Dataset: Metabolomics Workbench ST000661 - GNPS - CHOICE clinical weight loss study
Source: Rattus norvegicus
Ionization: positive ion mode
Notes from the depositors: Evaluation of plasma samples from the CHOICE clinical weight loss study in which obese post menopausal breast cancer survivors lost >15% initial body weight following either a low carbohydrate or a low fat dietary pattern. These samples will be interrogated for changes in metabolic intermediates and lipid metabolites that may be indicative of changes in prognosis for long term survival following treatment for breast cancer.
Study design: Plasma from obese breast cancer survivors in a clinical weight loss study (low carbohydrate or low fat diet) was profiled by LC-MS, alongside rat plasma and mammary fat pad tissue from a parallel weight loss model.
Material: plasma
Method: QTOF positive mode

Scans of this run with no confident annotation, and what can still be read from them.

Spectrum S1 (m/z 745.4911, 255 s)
163.1114|47 "C11H15O+",
219.1740|999 "C15H23O+",
672.4004|32,
728.4633|144 "C44H62N3O6+ (loss of NH3)",
745.4908|915 "precursor"
ID: Tentatively CC(C)(C)c1cc(Cn2c(=O)n(Cc3cc(C(C)(C)C)c(O)c(C(C)(C)C)c3)c(=O)n(Cc3cc(C(C)(C)C)c(O)c(C(C)(C)C)c3)c2=O)ccc1O (C44H61N3O6, [M+NH4]+). Likely class: Benzene and substituted derivatives. (p = 0.67).
Structure candidates for C44H61N3O6 [M+NH4]+, most likely first: CC(C)(C)c1cc(Cn2c(=O)n(Cc3cc(C(C)(C)C)c(O)c(C(C)(C)C)c3)c(=O)n(Cc3cc(C(C)(C)C)c(O)c(C(C)(C)C)c3)c2=O)ccc1O (0.67) | none of these (0.33)

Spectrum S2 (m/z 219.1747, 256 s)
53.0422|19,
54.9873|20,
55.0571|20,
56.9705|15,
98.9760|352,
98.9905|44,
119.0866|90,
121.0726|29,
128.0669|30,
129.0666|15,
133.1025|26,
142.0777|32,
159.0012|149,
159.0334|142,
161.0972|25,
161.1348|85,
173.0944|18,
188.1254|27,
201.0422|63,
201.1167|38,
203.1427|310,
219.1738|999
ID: Ion formula C15H23O+; adduct and structure open. A better scan would help confirm this.

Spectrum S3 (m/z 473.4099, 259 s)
116.9675|48,
164.1087|36,
188.1069|59 "C12H14NO+",
189.1002|116,
190.1099|47,
195.0338|272,
237.0823|112,
279.0934|112,
416.3934|276,
426.3738|92 "C29H48NO+ (loss of CH5NO)",
444.3846|212 "C29H50NO2+ (loss of CH3N)",
455.4013|999 "C30H51N2O+ (loss of H2O)",
473.4081|443 "precursor"
ID: Likely formula C30H52N2O2 ([M+H]+, ion C30H53N2O2+). (p = 0.72)

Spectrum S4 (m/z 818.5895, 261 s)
184.0729|153 "C5H15NO4P+",
678.4781|8,
800.5833|191 "C44H83NO9P+ (loss of H2O)",
818.5934|999 "precursor"
ID: Likely formula C44H84NO10P ([M+H]+, ion C44H85NO10P+). Likely class: Glycerophospholipids. (p = 0.80)

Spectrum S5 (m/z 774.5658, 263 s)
184.0729|267 "C5H15NO4P+",
756.5526|996 "C42H79NO8P+ (loss of H2O)",
774.5607|999 "precursor"
ID: A weak lead: PS O-36:2, C42H80NO9P, [M+H]+. (p = 0.64)

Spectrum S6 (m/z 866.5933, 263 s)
184.0725|147 "C5H15NO4P+",
848.5812|180 "C48H83NO9P+ (loss of H2O)",
863.8105|6,
866.5911|999 "precursor"
ID: Probably PC 40:6;O2, C48H84NO10P, as [M+H]+. (p = 0.82)

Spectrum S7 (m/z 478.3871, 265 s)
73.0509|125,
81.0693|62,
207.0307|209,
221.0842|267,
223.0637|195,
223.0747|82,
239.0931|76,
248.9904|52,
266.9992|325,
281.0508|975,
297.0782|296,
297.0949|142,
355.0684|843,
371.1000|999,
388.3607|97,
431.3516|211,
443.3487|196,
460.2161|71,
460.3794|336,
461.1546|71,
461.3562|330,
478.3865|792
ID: Neutral losses: H2O + NH3 to 443.3487. Low-mass fragments fit 81.0693 C6H9+. Formula: undetermined. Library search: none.

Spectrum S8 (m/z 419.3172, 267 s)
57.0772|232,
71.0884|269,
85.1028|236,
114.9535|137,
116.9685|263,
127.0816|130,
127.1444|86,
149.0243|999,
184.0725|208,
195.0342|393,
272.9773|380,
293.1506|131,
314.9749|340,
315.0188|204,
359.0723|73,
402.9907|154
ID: Ion formula C26H43O4+; adduct and structure open.

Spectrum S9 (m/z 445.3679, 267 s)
151.0755|94 "C9H11O2+",
165.0914|114 "C10H13O2+",
177.0916|35 "C11H13O2+",
177.1068|29,
181.0842|39,
189.0914|56 "C12H13O2+",
191.1031|73,
195.0394|45,
203.1052|134,
205.1219|44 "C13H17O2+",
217.1201|41,
221.1180|136 "C13H17O3+",
231.1358|44,
277.2867|29,
289.2877|50 "C21H37+",
341.0143|35,
341.0311|51,
399.3617|99 "C28H47O+ (loss of CH2O2)",
427.3578|339 "C29H47O2+ (loss of H2O)",
428.3620|377,
429.0823|97,
445.3680|999 "precursor"
ID: Ion formula C29H49O3+; adduct and structure open. A better scan would help confirm this. (p = 0.95)

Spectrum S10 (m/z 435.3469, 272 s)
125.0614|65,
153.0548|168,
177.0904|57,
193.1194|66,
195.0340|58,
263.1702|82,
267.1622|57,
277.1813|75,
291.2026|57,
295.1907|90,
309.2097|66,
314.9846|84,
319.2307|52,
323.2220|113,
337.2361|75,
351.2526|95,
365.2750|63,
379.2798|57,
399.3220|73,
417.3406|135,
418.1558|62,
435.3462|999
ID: Ion formula C27H47O4+; adduct and structure open.

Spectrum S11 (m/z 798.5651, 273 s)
184.0735|215 "C5H15NO4P+",
780.5537|489 "C44H79NO8P+ (loss of H2O)",
796.0453|18,
798.5607|999 "precursor"
ID: Best ion formula, uncertain: C44H81NO9P+. A better scan would help confirm this. (p = 0.65)

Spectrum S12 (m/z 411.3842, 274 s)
57.0738|40,
67.0571|94,
81.0716|39,
109.1018|919 "C8H13+",
127.1117|208 "C8H15O+",
217.0180|999,
267.2670|60 "C18H35O+",
393.3712|163 "C26H49O2+ (loss of H2O)",
411.3837|904 "precursor"
ID: Best ion formula, uncertain: C26H51O3+. (p = 0.58)

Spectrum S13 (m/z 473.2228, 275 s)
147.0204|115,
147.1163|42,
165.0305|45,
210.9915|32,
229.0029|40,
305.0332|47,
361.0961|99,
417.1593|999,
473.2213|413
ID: Neutral losses: C4H8 to 417.1593. Tentative formulas, best first: C23H39O6P2+ 0.23. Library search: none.

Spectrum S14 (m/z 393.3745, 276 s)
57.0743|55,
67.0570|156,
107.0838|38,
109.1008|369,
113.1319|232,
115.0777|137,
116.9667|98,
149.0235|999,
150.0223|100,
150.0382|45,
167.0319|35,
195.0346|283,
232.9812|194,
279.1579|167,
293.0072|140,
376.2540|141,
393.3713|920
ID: Best ion formula, uncertain: C26H49O2+. A better scan would help confirm this.

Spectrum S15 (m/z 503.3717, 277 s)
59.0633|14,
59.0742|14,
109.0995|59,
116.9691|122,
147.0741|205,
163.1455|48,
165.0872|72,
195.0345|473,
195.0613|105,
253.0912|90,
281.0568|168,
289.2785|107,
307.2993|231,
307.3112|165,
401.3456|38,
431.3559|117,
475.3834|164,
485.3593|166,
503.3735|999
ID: Best ion formula, uncertain: C31H51O5+. A better scan would help confirm this.

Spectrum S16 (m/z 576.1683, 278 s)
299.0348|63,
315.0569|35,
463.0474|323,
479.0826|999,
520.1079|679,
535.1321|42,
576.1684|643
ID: Neutral losses: C4H8 to 520.1079. Tentative formulas, best first: C25H31NNaO13+ 0.15. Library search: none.

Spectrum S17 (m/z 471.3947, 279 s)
187.0858|139 "C11H11N2O+",
270.2426|72 "C16H32NO2+",
271.2448|60,
451.9538|37,
453.3855|496 "C30H49N2O+ (loss of H2O)",
471.3926|999 "precursor"
ID: Best ion formula, uncertain: C30H51N2O2+. (p = 0.53)

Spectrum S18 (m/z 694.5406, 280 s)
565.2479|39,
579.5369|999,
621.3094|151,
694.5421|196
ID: Tentative formulas, best first: C44H72NO5+ 0.19. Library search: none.

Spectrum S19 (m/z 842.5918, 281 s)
184.0732|174 "C5H15NO4P+",
702.4698|12 "C37H69NO9P+",
742.5047|19 "C40H73NO9P+",
824.5822|146 "C46H83NO9P+ (loss of H2O)",
842.5931|999 "precursor"
ID: Best ion formula, uncertain: C46H85NO10P+. A better scan would help confirm this. (p = 0.70)

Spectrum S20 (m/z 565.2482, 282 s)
195.0342|31 "C6H13O3P2+",
215.1427|33 "C15H19O+",
223.0513|189 "C11H12O3P+",
271.2056|66 "C19H27O+",
279.1141|156,
297.1241|25,
329.0100|21,
335.1775|95 "C19H28O3P+",
371.0548|114,
397.0599|43 "C17H19O7P2+",
453.1219|227 "C21H27O7P2+",
509.1862|689 "C25H35O7P2+ (loss of C4H8)",
565.2491|999 "precursor"
ID: Best ion formula, uncertain: C29H43O7P2+. (p = 0.58)

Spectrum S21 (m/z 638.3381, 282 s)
215.1432|38,
223.0522|92 "C11H12O3P+",
271.2062|96 "C19H27O+",
279.1152|120 "C15H20O3P+",
335.1780|156,
397.0611|40 "C17H19O7P2+",
453.1239|175 "C21H27O7P2+",
509.1865|447 "C25H35O7P2+",
565.2488|443 "C29H43O7P2+ (loss of C4H11N)",
619.3430|36,
621.3118|999 "C33H51O7P2+ (loss of NH3)",
622.3677|80,
638.3379|142 "precursor"
ID: Best ion formula, uncertain: C33H54NO7P2+. (p = 0.59).
Structure candidates for C33H50O7P2 [M+NH4]+, most likely first: CC(C)(C)c1ccc(OP2OCC3(CO2)COP(=O)(Oc2ccc(C(C)(C)C)cc2C(C)(C)C)OC3)c(C(C)(C)C)c1 (0.39) | none of these (0.61)

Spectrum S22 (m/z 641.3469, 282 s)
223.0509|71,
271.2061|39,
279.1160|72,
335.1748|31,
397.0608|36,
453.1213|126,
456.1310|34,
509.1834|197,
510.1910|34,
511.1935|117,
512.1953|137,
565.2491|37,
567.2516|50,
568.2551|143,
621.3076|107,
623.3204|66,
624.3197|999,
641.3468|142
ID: Neutral losses: NH3 to 624.3197. Tentative formulas, best first: C35H49N2O9+ 0.08. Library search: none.
